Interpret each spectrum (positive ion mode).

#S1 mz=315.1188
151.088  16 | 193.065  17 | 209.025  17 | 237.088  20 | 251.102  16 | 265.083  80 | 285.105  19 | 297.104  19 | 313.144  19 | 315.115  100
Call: Neutral losses: CH2O2 + H2O to 251.102. Formula: undetermined. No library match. tR 120 s.

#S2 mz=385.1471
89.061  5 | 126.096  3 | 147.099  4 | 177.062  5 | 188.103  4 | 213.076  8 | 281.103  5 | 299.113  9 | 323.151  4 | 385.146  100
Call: Tentative composition C16H26NaO9+. tR 217 s.

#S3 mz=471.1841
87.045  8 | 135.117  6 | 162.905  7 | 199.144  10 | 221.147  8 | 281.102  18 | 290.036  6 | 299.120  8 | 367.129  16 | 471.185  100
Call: By mass alone: 135.117 C10H15+. Formula: undetermined. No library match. tR 243 s.

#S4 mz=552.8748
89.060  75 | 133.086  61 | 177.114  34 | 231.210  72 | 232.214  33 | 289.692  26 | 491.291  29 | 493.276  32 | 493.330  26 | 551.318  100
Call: By mass alone: 133.086 C6H13O3+, 89.060 C4H9O2+. Possible markers: 133.086 (polyethylene glycol unit), 89.060 (polyethylene glycol unit). Formula: undetermined. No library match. tR 404 s.

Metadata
Organism: Homo sapiens
Acquired on: maXis impact HD
Run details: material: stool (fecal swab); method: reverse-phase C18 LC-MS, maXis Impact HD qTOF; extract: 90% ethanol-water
Project: American Gut Phase 1 - Metabolomics
Tags: human, stool, fecal, metabolome
Accession: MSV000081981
